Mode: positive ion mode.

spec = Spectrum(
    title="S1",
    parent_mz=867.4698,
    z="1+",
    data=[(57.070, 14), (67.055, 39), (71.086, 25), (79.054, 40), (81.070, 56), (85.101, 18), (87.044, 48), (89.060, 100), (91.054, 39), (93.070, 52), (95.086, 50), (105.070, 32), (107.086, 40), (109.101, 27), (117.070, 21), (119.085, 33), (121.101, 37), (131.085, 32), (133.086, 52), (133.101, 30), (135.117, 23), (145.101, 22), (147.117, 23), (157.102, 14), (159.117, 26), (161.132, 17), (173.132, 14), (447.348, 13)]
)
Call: Tentative composition C43H72NaO16+. Another ion of the same compound would help confirm this. RT = 7.5 min.
Peak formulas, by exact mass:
m/z 57.070 C4H9+
m/z 67.055 C5H7+
m/z 71.086 C5H11+
m/z 79.054 C6H7+
m/z 81.070 C6H9+
m/z 85.101 C6H13+
m/z 87.044 C4H7O2+
m/z 89.060 C4H9O2+
m/z 91.054 C7H7+
m/z 93.070 C7H9+
m/z 95.086 C7H11+
m/z 105.070 C8H9+
m/z 107.086 C8H11+
m/z 109.101 C8H13+
m/z 117.070 C9H9+
m/z 119.085 C9H11+
m/z 121.101 C9H13+
m/z 131.085 C10H11+
m/z 135.117 C10H15+
m/z 145.101 C11H13+
m/z 147.117 C11H15+
m/z 157.102 C12H13+
m/z 159.117 C12H15+
m/z 161.132 C12H17+
m/z 173.132 C13H17+
m/z 447.348 C28H47O4+

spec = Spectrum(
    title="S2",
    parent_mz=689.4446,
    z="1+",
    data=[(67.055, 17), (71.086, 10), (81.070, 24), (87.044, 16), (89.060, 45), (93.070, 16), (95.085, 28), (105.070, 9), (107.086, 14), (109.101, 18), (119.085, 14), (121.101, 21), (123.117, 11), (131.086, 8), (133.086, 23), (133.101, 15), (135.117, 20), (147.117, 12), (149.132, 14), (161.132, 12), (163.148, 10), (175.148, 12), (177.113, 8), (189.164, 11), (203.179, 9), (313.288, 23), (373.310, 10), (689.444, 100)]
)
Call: Tentative composition C34H66NaO12+. RT = 7.5 min.
Peak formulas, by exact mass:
m/z 67.055 C5H7+
m/z 71.086 C5H11+
m/z 81.070 C6H9+
m/z 87.044 C4H7O2+
m/z 89.060 C4H9O2+
m/z 93.070 C7H9+
m/z 95.085 C7H11+
m/z 105.070 C8H9+
m/z 107.086 C8H11+
m/z 109.101 C8H13+
m/z 119.085 C9H11+
m/z 121.101 C9H13+
m/z 123.117 C9H15+
m/z 131.086 C10H11+
m/z 135.117 C10H15+
m/z 147.117 C11H15+
m/z 149.132 C11H17+
m/z 161.132 C12H17+
m/z 163.148 C12H19+
m/z 175.148 C13H19+
m/z 177.113 C8H17O4+
m/z 189.164 C14H21+
m/z 203.179 C15H23+
m/z 373.310 C25H41O2+
m/z 689.444 precursor

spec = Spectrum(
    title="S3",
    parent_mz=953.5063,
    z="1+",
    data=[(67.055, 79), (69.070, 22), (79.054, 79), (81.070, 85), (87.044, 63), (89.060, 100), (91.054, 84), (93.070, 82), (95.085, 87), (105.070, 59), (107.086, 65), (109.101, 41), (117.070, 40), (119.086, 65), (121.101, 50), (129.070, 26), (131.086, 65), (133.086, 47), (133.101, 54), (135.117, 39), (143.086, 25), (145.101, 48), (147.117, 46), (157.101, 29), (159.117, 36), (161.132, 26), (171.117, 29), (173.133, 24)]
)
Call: C47H78NaO18+; most likely C47H78O18 as [M+Na]+. No structure assigned. Another ion of the same compound would help confirm this. RT = 7.5 min.
Peak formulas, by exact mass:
m/z 67.055 C5H7+
m/z 69.070 C5H9+
m/z 79.054 C6H7+
m/z 81.070 C6H9+
m/z 87.044 C4H7O2+
m/z 89.060 C4H9O2+
m/z 91.054 C7H7+
m/z 93.070 C7H9+
m/z 95.085 C7H11+
m/z 105.070 C8H9+
m/z 107.086 C8H11+
m/z 109.101 C8H13+
m/z 117.070 C9H9+
m/z 119.086 C9H11+
m/z 121.101 C9H13+
m/z 129.070 C10H9+
m/z 131.086 C10H11+
m/z 135.117 C10H15+
m/z 143.086 C11H11+
m/z 145.101 C11H13+
m/z 147.117 C11H15+
m/z 157.101 C12H13+
m/z 159.117 C12H15+
m/z 161.132 C12H17+
m/z 171.117 C13H15+
m/z 173.133 C13H17+

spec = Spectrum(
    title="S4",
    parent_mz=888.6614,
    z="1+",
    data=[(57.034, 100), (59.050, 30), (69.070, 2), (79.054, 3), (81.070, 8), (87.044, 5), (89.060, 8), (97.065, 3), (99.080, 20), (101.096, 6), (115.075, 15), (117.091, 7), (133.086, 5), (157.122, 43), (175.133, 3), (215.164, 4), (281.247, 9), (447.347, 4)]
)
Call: Tentative composition C45H94NO15+. RT = 7.5 min.
Peak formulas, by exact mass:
m/z 57.034 C3H5O+
m/z 59.050 C3H7O+
m/z 81.070 C6H9+
m/z 87.044 C4H7O2+
m/z 89.060 C4H9O2+
m/z 99.080 C6H11O+
m/z 101.096 C6H13O+
m/z 115.075 C6H11O2+
m/z 117.091 C6H13O2+
m/z 157.122 C9H17O2+
m/z 281.247 C18H33O2+
Structure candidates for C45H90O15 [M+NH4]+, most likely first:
10% C=CCOC(C)COC(C)COC(C)COC(C)COC(C)COC(C)COC(C)COC(C)COC(C)COC(C)COC(C)COC(C)COC(C)COC(C)CO (in silico)
90% something else

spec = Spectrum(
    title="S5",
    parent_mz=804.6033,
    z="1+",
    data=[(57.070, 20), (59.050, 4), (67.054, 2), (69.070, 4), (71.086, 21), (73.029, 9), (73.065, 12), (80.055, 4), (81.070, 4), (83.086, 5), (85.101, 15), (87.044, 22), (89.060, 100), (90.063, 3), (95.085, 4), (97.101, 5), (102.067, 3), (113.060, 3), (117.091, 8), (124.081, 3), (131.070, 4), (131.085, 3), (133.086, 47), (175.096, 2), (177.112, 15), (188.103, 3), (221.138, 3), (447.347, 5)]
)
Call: Tentatively CCCCCCCCCCCCCCOCCOCCOCCOCCOCCOCCOCCOCCOCCOCCOCCOCCOCCO or a related isomer (C40H82O14, [M+NH4]+). Class: Organooxygen compounds. RT = 7.5 min.
Peak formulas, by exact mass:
m/z 57.070 C4H9+
m/z 69.070 C5H9+
m/z 71.086 C5H11+
m/z 73.029 C3H5O2+
m/z 73.065 C4H9O+
m/z 83.086 C6H11+
m/z 85.101 C6H13+
m/z 87.044 C4H7O2+
m/z 89.060 C4H9O2+
m/z 97.101 C7H13+
m/z 117.091 C6H13O2+
m/z 177.112 C8H17O4+
Structure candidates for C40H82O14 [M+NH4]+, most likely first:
50% CCCCCCCCCCCCCCOCCOCCOCCOCCOCCOCCOCCOCCOCCOCCOCCOCCOCCO
50% something else

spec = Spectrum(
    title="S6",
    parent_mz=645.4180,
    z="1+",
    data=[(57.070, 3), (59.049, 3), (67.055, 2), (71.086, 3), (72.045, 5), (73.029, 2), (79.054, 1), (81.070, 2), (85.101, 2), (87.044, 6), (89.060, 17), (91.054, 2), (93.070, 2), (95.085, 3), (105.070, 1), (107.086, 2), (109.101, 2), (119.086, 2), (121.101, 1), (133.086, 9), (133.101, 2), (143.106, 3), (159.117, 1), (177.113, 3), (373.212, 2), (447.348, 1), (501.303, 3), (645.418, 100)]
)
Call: C32H62NaO11+; most likely C32H62O11 as [M+Na]+. No structure assigned. Another ion of the same compound would help confirm this. RT = 7.5 min.
Peak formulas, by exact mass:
m/z 57.070 C4H9+
m/z 59.049 C3H7O+
m/z 67.055 C5H7+
m/z 71.086 C5H11+
m/z 73.029 C3H5O2+
m/z 79.054 C6H7+
m/z 81.070 C6H9+
m/z 85.101 C6H13+
m/z 87.044 C4H7O2+
m/z 89.060 C4H9O2+
m/z 91.054 C7H7+
m/z 93.070 C7H9+
m/z 95.085 C7H11+
m/z 105.070 C8H9+
m/z 107.086 C8H11+
m/z 109.101 C8H13+
m/z 119.086 C9H11+
m/z 121.101 C9H13+
m/z 143.106 C8H15O2+
m/z 159.117 C12H15+
m/z 177.113 C8H17O4+
m/z 501.303 C24H46NaO9+ loss of C8H16O2
m/z 645.418 precursor

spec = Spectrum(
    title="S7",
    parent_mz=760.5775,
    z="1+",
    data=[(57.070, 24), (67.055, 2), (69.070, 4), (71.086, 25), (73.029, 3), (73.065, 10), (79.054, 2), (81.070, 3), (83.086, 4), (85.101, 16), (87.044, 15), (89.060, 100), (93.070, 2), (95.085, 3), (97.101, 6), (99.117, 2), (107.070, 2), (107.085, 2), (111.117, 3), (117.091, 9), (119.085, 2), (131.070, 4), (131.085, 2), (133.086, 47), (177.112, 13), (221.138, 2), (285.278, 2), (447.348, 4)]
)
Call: Tentatively CCCCCCCCCCCCCCOCCOCCOCCOCCOCCOCCOCCOCCOCCOCCOCCOCCO or a related isomer (C38H78O13, [M+NH4]+). Class: Organooxygen compounds. RT = 7.6 min.
Peak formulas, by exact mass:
m/z 57.070 C4H9+
m/z 71.086 C5H11+
m/z 73.065 C4H9O+
m/z 83.086 C6H11+
m/z 85.101 C6H13+
m/z 87.044 C4H7O2+
m/z 89.060 C4H9O2+
m/z 97.101 C7H13+
m/z 117.091 C6H13O2+
m/z 177.112 C8H17O4+
Structure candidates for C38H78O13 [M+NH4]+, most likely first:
52% CCCCCCCCCCCCCCOCCOCCOCCOCCOCCOCCOCCOCCOCCOCCOCCOCCO
48% something else

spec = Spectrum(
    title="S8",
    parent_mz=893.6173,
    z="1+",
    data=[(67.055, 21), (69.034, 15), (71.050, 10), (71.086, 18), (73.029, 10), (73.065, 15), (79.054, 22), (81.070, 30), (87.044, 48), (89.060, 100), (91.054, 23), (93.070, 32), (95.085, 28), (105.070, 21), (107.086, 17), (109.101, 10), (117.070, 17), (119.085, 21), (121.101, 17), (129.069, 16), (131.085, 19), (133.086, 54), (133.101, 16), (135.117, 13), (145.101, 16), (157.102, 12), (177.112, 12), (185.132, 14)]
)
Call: By mass alone: 157.102 C12H13+, 145.101 C11H13+, 135.117 C10H15+, 131.085 C10H11+, 129.069 C10H9+, 121.101 C9H13+, 119.085 C9H11+, 117.070 C9H9+, 109.101 C8H13+, 107.086 C8H11+, 105.070 C8H9+, 95.085 C7H11+, 93.070 C7H9+, 91.054 C7H7+, 89.060 C4H9O2+, 87.044 C4H7O2+, 81.070 C6H9+, 79.054 C6H7+, 73.065 C4H9O+, 73.029 C3H5O2+, 71.086 C5H11+, 71.050 C4H7O+, 69.034 C4H5O+, 67.055 C5H7+. Often a marker: 91.054 (benzyl or tropylium), 89.060 (polyethylene glycol unit); isomers are possible. RT = 7.6 min

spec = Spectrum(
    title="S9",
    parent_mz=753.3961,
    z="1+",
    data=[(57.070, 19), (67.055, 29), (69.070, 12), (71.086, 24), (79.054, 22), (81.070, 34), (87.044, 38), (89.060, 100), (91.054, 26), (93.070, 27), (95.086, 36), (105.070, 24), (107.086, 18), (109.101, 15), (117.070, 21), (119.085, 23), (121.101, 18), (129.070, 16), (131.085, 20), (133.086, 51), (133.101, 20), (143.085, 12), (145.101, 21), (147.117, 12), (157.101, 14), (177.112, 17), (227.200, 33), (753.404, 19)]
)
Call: By mass alone: 157.101 C12H13+, 147.117 C11H15+, 145.101 C11H13+, 143.085 C11H11+, 131.085 C10H11+, 129.070 C10H9+, 121.101 C9H13+, 119.085 C9H11+, 117.070 C9H9+, 109.101 C8H13+, 107.086 C8H11+, 105.070 C8H9+, 95.086 C7H11+, 93.070 C7H9+, 91.054 C7H7+, 89.060 C4H9O2+, 87.044 C4H7O2+, 81.070 C6H9+, 79.054 C6H7+, 71.086 C5H11+, 69.070 C5H9+, 67.055 C5H7+, 57.070 C4H9+. Often a marker: 91.054 (benzyl or tropylium), 89.060 (polyethylene glycol unit); isomers are possible. RT = 7.6 min

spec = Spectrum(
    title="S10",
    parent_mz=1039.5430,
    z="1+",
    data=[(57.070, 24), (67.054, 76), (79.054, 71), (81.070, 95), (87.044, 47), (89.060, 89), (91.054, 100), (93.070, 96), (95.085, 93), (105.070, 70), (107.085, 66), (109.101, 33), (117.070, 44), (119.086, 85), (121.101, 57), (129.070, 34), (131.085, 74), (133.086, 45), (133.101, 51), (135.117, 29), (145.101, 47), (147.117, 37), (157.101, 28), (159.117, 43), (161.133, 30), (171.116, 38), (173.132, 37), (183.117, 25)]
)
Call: By mass alone: 173.132 C13H17+, 171.116 C13H15+, 161.133 C12H17+, 159.117 C12H15+, 157.101 C12H13+, 147.117 C11H15+, 145.101 C11H13+, 135.117 C10H15+, 131.085 C10H11+, 129.070 C10H9+, 121.101 C9H13+, 119.086 C9H11+, 117.070 C9H9+, 109.101 C8H13+, 107.085 C8H11+, 105.070 C8H9+, 95.085 C7H11+, 93.070 C7H9+, 91.054 C7H7+, 89.060 C4H9O2+, 87.044 C4H7O2+, 81.070 C6H9+, 79.054 C6H7+, 67.054 C5H7+, 57.070 C4H9+. Often a marker: 91.054 (benzyl or tropylium), 89.060 (polyethylene glycol unit); isomers are possible. RT = 7.6 min

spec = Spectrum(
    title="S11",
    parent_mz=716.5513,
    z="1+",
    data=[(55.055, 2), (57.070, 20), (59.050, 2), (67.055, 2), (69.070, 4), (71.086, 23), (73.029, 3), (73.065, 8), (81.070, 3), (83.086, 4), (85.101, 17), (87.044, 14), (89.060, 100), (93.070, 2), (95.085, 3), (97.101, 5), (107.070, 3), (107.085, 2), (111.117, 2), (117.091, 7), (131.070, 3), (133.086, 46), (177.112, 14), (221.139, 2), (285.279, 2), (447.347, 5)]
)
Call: Tentatively CCCCCCCCCCCCCCOCCOCCOCCOCCOCCOCCOCCOCCOCCOCCOCCO or a related isomer (C36H74O12, [M+NH4]+). Class: Organooxygen compounds. RT = 7.6 min.
Peak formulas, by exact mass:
m/z 57.070 C4H9+
m/z 71.086 C5H11+
m/z 73.065 C4H9O+
m/z 83.086 C6H11+
m/z 85.101 C6H13+
m/z 87.044 C4H7O2+
m/z 89.060 C4H9O2+
m/z 97.101 C7H13+
m/z 117.091 C6H13O2+
m/z 177.112 C8H17O4+
Structure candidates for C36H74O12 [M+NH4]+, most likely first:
56% CCCCCCCCCCCCCCOCCOCCOCCOCCOCCOCCOCCOCCOCCOCCOCCO
44% something else

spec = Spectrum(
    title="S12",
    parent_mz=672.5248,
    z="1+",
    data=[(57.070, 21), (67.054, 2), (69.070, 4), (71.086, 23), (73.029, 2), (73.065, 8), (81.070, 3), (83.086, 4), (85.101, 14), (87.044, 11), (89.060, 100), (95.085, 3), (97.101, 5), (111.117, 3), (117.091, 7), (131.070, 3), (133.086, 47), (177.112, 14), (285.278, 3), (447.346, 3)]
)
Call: Tentatively CCCCCCCCCCCCCCOCCOCCOCCOCCOCCOCCOCCOCCOCCOCCO or a related isomer (C34H70O11, [M+NH4]+). Class: Organooxygen compounds. RT = 7.6 min.
Peak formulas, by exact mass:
m/z 57.070 C4H9+
m/z 69.070 C5H9+
m/z 71.086 C5H11+
m/z 73.065 C4H9O+
m/z 83.086 C6H11+
m/z 85.101 C6H13+
m/z 87.044 C4H7O2+
m/z 89.060 C4H9O2+
m/z 97.101 C7H13+
m/z 117.091 C6H13O2+
m/z 177.112 C8H17O4+
Structure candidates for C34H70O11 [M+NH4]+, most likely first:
59% CCCCCCCCCCCCCCOCCOCCOCCOCCOCCOCCOCCOCCOCCOCCO
41% something else

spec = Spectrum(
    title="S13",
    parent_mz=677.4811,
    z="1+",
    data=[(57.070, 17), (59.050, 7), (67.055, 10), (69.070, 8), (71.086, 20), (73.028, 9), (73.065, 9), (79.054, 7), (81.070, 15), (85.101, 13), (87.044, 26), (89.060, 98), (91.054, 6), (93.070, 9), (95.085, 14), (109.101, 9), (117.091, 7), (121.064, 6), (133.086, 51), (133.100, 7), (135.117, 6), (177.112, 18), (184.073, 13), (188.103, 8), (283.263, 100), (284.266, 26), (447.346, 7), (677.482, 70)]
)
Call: C34H70NaO11+; most likely C34H70O11 as [M+Na]+. No structure assigned. Another ion of the same compound would help confirm this. RT = 7.6 min.
Peak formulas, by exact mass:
m/z 57.070 C4H9+
m/z 59.050 C3H7O+
m/z 67.055 C5H7+
m/z 69.070 C5H9+
m/z 71.086 C5H11+
m/z 73.028 C3H5O2+
m/z 73.065 C4H9O+
m/z 79.054 C6H7+
m/z 81.070 C6H9+
m/z 85.101 C6H13+
m/z 87.044 C4H7O2+
m/z 89.060 C4H9O2+
m/z 91.054 C7H7+
m/z 93.070 C7H9+
m/z 95.085 C7H11+
m/z 109.101 C8H13+
m/z 117.091 C6H13O2+
m/z 121.064 C8H9O+
m/z 135.117 C10H15+
m/z 177.112 C8H17O4+
m/z 184.073 C9H12O4+•
m/z 283.263 C18H35O2+
m/z 677.482 precursor

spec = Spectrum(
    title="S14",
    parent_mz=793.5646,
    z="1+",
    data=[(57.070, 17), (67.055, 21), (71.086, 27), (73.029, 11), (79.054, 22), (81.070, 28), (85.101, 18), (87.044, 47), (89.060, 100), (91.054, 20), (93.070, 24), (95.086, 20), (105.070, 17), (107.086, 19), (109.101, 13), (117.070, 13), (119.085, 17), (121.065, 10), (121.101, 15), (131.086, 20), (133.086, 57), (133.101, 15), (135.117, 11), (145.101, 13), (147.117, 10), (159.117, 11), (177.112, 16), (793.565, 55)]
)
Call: C40H82NaO13+; most likely C40H82O13 as [M+Na]+. No structure assigned. Class: Organooxygen compounds. Another ion of the same compound would help confirm this. RT = 7.6 min.
Peak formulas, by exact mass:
m/z 57.070 C4H9+
m/z 67.055 C5H7+
m/z 71.086 C5H11+
m/z 73.029 C3H5O2+
m/z 79.054 C6H7+
m/z 81.070 C6H9+
m/z 85.101 C6H13+
m/z 87.044 C4H7O2+
m/z 89.060 C4H9O2+
m/z 91.054 C7H7+
m/z 93.070 C7H9+
m/z 95.086 C7H11+
m/z 105.070 C8H9+
m/z 107.086 C8H11+
m/z 109.101 C8H13+
m/z 117.070 C9H9+
m/z 119.085 C9H11+
m/z 121.065 C8H9O+
m/z 121.101 C9H13+
m/z 131.086 C10H11+
m/z 135.117 C10H15+
m/z 145.101 C11H13+
m/z 147.117 C11H15+
m/z 159.117 C12H15+
m/z 177.112 C8H17O4+
m/z 793.565 precursor

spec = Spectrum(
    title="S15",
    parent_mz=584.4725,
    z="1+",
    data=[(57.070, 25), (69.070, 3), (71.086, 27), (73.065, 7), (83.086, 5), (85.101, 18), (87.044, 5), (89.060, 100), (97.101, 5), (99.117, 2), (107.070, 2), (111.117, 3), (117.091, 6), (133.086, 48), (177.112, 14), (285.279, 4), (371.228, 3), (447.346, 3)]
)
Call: Tentatively CCCCCCCCCCCCCCOCCOCCOCCOCCOCCOCCOCCOCCO or a related isomer (C30H62O9, [M+NH4]+). Class: Organooxygen compounds. RT = 7.6 min.
Peak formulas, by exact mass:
m/z 57.070 C4H9+
m/z 71.086 C5H11+
m/z 73.065 C4H9O+
m/z 83.086 C6H11+
m/z 85.101 C6H13+
m/z 87.044 C4H7O2+
m/z 89.060 C4H9O2+
m/z 97.101 C7H13+
m/z 117.091 C6H13O2+
m/z 177.112 C8H17O4+
Structure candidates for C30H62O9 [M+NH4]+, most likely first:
50% CCCCCCCCCCCCCCOCCOCCOCCOCCOCCOCCOCCOCCO
50% something else

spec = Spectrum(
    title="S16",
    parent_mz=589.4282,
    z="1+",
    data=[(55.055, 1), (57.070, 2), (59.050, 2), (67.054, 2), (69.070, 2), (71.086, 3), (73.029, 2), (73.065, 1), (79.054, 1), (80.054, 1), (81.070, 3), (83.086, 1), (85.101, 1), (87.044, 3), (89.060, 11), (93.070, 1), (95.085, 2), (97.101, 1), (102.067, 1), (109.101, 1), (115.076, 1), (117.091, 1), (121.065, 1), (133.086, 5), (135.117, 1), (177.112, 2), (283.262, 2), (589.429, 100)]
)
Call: C30H62NaO9+; most likely C30H62O9 as [M+Na]+. No structure assigned. Another ion of the same compound would help confirm this. RT = 7.6 min.
Peak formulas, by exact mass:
m/z 55.055 C4H7+
m/z 57.070 C4H9+
m/z 59.050 C3H7O+
m/z 67.054 C5H7+
m/z 69.070 C5H9+
m/z 71.086 C5H11+
m/z 73.029 C3H5O2+
m/z 73.065 C4H9O+
m/z 79.054 C6H7+
m/z 81.070 C6H9+
m/z 83.086 C6H11+
m/z 85.101 C6H13+
m/z 87.044 C4H7O2+
m/z 89.060 C4H9O2+
m/z 93.070 C7H9+
m/z 95.085 C7H11+
m/z 97.101 C7H13+
m/z 109.101 C8H13+
m/z 115.076 C6H11O2+
m/z 117.091 C6H13O2+
m/z 121.065 C8H9O+
m/z 135.117 C10H15+
m/z 177.112 C8H17O4+
m/z 283.262 C18H35O2+
m/z 589.429 precursor

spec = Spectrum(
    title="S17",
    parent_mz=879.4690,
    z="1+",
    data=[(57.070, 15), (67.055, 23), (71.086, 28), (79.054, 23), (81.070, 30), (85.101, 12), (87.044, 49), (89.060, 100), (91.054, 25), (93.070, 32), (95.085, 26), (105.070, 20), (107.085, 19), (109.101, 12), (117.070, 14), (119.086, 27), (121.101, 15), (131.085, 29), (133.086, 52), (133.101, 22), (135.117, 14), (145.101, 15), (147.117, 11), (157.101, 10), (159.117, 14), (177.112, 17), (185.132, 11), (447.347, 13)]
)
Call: Tentative composition C44H72NaO16+. Another ion of the same compound would help confirm this. RT = 7.7 min.
Peak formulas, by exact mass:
m/z 57.070 C4H9+
m/z 67.055 C5H7+
m/z 71.086 C5H11+
m/z 79.054 C6H7+
m/z 81.070 C6H9+
m/z 85.101 C6H13+
m/z 87.044 C4H7O2+
m/z 89.060 C4H9O2+
m/z 91.054 C7H7+
m/z 93.070 C7H9+
m/z 95.085 C7H11+
m/z 105.070 C8H9+
m/z 107.085 C8H11+
m/z 109.101 C8H13+
m/z 117.070 C9H9+
m/z 119.086 C9H11+
m/z 121.101 C9H13+
m/z 131.085 C10H11+
m/z 135.117 C10H15+
m/z 145.101 C11H13+
m/z 147.117 C11H15+
m/z 157.101 C12H13+
m/z 159.117 C12H15+
m/z 177.112 C8H17O4+
m/z 185.132 C14H17+
m/z 447.347 C28H47O4+

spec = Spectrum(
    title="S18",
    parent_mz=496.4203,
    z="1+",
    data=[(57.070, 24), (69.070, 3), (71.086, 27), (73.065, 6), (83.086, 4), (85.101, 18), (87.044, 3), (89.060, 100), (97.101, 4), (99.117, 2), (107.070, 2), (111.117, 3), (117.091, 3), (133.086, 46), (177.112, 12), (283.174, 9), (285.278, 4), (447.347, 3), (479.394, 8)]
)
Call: Tentatively 3,6,9,12,15,18-Hexaoxadotriacontan-1-ol, CCCCCCCCCCCCCCOCCOCCOCCOCCOCCOCCO or a related isomer (C26H54O7, [M+NH4]+). Class: Organooxygen compounds. RT = 7.7 min.
Peak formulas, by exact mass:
m/z 57.070 C4H9+
m/z 71.086 C5H11+
m/z 73.065 C4H9O+
m/z 83.086 C6H11+
m/z 85.101 C6H13+
m/z 97.101 C7H13+
m/z 283.174 C12H27O7+
m/z 479.394 C26H55O7+ loss of NH3
Structure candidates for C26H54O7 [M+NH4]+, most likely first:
58% 3,6,9,12,15,18-Hexaoxadotriacontan-1-ol, CCCCCCCCCCCCCCOCCOCCOCCOCCOCCOCCO
42% something else

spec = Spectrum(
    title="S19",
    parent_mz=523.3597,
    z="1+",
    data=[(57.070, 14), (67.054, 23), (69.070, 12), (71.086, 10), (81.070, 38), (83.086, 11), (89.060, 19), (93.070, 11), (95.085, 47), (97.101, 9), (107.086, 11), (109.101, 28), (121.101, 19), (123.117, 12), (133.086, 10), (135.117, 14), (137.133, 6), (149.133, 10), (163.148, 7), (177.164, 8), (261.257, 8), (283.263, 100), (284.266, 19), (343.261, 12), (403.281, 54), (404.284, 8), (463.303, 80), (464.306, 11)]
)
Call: C28H52NaO7+; most likely C28H52O7 as [M+Na]+. No structure assigned. Another ion of the same compound would help confirm this. RT = 7.7 min.
Peak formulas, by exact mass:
m/z 57.070 C4H9+
m/z 67.054 C5H7+
m/z 69.070 C5H9+
m/z 71.086 C5H11+
m/z 81.070 C6H9+
m/z 83.086 C6H11+
m/z 93.070 C7H9+
m/z 95.085 C7H11+
m/z 97.101 C7H13+
m/z 107.086 C8H11+
m/z 109.101 C8H13+
m/z 121.101 C9H13+
m/z 123.117 C9H15+
m/z 135.117 C10H15+
m/z 137.133 C10H17+
m/z 149.133 C11H17+
m/z 163.148 C12H19+
m/z 177.164 C13H21+
m/z 261.257 C19H33+
m/z 283.263 C18H35O2+
m/z 343.261 C21H36NaO2+ loss of C7H16O5
m/z 403.281 C23H40NaO4+ loss of C5H12O3
m/z 463.303 C25H44NaO6+ loss of C3H8O

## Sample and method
Organism: Homo sapiens
Instrument: Q Exactive
Study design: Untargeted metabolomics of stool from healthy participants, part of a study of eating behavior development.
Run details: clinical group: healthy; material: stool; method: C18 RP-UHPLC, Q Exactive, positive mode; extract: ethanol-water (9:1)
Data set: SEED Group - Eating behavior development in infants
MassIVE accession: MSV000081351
